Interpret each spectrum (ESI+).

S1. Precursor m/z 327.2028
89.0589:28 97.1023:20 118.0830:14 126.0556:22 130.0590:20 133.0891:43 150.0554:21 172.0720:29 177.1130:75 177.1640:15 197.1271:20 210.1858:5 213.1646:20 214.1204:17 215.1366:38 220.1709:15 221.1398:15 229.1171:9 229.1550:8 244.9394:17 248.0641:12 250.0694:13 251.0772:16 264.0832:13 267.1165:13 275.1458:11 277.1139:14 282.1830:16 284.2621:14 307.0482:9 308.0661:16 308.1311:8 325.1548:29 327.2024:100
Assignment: The ion is C14H31O8+. This scan alone may not settle the call. It comes off at 2.3 min.

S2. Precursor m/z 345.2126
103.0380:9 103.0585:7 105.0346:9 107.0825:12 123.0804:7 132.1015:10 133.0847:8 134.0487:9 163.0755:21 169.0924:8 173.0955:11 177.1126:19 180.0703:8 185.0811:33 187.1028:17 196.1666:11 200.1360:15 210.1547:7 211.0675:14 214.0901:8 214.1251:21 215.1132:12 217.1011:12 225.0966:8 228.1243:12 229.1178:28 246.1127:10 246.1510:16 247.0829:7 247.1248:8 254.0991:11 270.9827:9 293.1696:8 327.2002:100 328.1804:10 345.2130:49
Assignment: C15H29N4O5+; most likely C15H28N4O5 as [M+H]+. No structure assigned. This scan alone may not settle the call. Confidence 0.92. It comes off at 2.3 min.
Fragment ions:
103.0380 = C4H7O3+
105.0346 = C7H5O+
107.0825 = C3H11N2O2+
123.0804 = C8H11O+
132.1015 = C6H14NO2+
133.0847 = C6H13O3+
163.0755 = C10H11O2+
173.0955 = C12H13O+
215.1132 = C8H15N4O3+
228.1243 = C11H18NO4+
229.1178 = C10H17N2O4+
327.2002 = C15H27N4O4+
345.2130 = C15H29N4O5+ (precursor)

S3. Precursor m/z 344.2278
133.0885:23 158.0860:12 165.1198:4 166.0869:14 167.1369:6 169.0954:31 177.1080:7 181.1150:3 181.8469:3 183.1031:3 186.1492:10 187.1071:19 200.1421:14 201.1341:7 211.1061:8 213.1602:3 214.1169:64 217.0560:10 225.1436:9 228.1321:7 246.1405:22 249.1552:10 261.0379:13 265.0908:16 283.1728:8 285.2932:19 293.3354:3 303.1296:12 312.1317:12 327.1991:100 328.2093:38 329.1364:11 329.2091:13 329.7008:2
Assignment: Tentative composition C14H34NO8+. This scan alone may not settle the call. Much of the strong signal is not assigned to this ion. It comes off at 2.3 min.

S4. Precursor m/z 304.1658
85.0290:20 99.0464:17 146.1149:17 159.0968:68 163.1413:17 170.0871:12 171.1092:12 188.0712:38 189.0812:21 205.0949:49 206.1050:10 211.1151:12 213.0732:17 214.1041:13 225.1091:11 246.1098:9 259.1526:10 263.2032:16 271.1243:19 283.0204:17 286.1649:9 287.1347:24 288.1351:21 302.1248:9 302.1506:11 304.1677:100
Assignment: Tentative composition C16H22N3O3+. Much of the strong signal is not assigned to this ion. It comes off at 2.3 min.

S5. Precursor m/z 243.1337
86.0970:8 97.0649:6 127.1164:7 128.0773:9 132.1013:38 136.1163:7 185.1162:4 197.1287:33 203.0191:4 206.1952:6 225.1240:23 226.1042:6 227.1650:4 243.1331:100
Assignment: Tentatively Pyroglutamylleucine, CC(C)CC(NC(=O)C1CCC(=O)N1)C(=O)O or a related isomer (C11H18N2O4, [M+H]+). Confidence 0.51. It comes off at 2.4 min.
Fragment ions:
86.0970 = C5H12N+
97.0649 = C6H9O+
132.1013 = C6H14NO2+
185.1162 = C10H17O3+
197.1287 = C10H17N2O2+
225.1240 = C11H17N2O3+
243.1331 = C11H19N2O4+ (precursor)
Ranked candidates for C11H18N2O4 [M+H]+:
Pyroglutamylleucine, CC(C)CC(NC(=O)C1CCC(=O)N1)C(=O)O, p=0.43
PyroglutamylIsoleucine, CCC(C)C(NC(=O)C1CCC(=O)N1)C(=O)O, p=0.09
other, p=0.48

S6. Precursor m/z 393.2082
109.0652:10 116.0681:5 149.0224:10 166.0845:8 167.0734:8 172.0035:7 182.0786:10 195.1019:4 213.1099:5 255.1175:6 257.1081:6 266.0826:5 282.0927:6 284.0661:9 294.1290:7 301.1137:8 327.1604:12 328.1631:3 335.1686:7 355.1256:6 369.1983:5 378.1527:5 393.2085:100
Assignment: Tentative composition C16H34NaO9+. This ion alone may not settle the call. It comes off at 2.4 min.

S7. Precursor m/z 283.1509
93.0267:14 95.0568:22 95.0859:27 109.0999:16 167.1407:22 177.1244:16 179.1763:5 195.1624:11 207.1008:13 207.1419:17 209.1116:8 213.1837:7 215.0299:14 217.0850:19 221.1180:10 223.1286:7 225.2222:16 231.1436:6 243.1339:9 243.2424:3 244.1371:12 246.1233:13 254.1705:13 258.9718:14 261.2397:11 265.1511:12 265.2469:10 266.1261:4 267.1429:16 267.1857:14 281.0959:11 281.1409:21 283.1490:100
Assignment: Losses from the precursor: NH3 to 266.1261, C2H4O2 to 223.1286. By mass alone: 95.0859 C7H11+. It comes off at 2.4 min.

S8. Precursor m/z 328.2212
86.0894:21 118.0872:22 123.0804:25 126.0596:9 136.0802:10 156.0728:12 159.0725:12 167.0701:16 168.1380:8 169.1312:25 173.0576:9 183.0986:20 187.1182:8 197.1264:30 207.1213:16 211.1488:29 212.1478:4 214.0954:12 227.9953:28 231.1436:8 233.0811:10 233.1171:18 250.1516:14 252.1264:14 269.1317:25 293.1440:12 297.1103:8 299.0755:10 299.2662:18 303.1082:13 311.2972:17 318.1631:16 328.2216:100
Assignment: Tentative composition C16H30N3O4+. This spectrum alone may not be enough to confirm it. Much of the strong signal is not assigned to this ion. It comes off at 2.4 min.

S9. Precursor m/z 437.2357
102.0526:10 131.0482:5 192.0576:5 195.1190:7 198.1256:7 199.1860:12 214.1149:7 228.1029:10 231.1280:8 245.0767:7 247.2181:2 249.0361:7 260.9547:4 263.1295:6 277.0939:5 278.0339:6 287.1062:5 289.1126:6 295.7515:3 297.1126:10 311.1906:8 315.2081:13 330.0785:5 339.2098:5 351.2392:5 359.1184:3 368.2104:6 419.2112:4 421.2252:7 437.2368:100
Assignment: The ion is C18H38NaO10+. This ion alone may not settle the call. It comes off at 2.5 min.

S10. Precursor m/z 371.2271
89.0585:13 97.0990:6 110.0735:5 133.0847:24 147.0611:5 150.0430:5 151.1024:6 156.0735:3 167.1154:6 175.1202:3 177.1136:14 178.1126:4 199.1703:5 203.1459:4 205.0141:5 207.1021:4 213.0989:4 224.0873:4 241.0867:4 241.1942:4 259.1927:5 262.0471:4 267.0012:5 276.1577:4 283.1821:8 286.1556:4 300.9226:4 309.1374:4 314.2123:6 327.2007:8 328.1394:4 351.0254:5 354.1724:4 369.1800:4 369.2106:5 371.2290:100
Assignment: The ion is C16H35O9+. It comes off at 2.5 min.

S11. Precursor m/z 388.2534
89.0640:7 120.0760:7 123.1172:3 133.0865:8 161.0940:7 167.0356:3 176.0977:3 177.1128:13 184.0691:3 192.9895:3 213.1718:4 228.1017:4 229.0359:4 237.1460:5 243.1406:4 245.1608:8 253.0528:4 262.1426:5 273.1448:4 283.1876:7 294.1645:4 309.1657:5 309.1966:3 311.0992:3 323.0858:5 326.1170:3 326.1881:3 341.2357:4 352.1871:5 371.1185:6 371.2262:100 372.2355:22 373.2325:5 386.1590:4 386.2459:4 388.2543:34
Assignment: Likely Octaethylene glycol, OCCOCCOCCOCCOCCOCCOCCOCCO (C16H34O9, [M+NH4]+). This scan alone may not settle the call. Confidence 0.83. It comes off at 2.5 min.
Fragment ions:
133.0865 = C6H13O3+
177.1128 = C8H17O4+
371.2262 = C16H35O9+
388.2543 = C16H38NO9+ (precursor)
Ranked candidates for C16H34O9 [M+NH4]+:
Octaethylene glycol, OCCOCCOCCOCCOCCOCCOCCOCCO, p=0.83
other, p=0.17

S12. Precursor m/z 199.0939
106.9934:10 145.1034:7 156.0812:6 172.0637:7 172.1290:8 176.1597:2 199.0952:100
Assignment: The ion is C8H16NaO4+. This ion alone may not settle the call. It comes off at 2.5 min.

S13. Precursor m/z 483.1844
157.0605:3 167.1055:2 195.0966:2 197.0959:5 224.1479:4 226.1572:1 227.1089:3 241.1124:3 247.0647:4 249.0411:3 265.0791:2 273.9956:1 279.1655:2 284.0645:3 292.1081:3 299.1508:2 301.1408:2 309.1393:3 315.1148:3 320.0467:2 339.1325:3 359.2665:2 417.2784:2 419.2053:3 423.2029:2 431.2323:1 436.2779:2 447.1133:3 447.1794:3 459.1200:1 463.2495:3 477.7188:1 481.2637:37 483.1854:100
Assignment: Tentative composition C21H32NaO11+. This ion alone may not settle the call. It comes off at 2.6 min.

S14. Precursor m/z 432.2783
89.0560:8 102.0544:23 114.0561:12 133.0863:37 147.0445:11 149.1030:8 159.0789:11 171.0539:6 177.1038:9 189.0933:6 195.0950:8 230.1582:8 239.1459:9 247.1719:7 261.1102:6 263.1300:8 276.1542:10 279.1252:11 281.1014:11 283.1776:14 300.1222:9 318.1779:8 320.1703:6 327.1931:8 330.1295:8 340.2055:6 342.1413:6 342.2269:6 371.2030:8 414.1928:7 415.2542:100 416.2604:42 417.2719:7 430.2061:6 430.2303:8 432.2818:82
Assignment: The ion is C18H42NO10+. Likely class: Organooxygen compounds. This scan alone may not settle the call. Confidence 0.98. It comes off at 2.6 min.
Fragment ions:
133.0863 = C6H13O3+
147.0445 = C9H7O2+
159.0789 = C11H11O+
342.2269 = C18H32NO5+
415.2542 = C18H39O10+
432.2818 = C18H42NO10+ (precursor)

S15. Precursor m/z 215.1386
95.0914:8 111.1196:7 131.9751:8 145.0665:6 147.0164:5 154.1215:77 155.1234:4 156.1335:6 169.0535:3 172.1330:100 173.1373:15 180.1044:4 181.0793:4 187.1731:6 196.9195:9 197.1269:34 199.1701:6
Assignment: C10H19N2O3+; most likely C10H18N2O3 as [M+H]+. No structure assigned. This scan alone may not settle the call. Confidence 0.92. It comes off at 2.6 min.
Fragment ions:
154.1215 = C9H16NO+
172.1330 = C9H18NO2+
197.1269 = C10H17N2O2+
Ranked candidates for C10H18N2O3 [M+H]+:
Dethiobiotin, CC1NC(=O)NC1CCCCCC(=O)O, p=0.23
other, p=0.77

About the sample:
Source: Homo sapiens
MS platform: maXis
Study design: Skin swabs from the faces of 6 volunteers were profiled by MS/MS before and during daily use of a facial cleanser. Samples came from several face locations at a washout baseline and at several times after first use and after 2 weeks of use. The design tests how the cleanser changes the skin chemistry over time.
Preparation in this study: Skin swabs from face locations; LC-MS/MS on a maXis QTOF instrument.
Treatment: Colgate facial cleanser
Material: facial skin swab
Time: day 14, 88 hours after use
Title: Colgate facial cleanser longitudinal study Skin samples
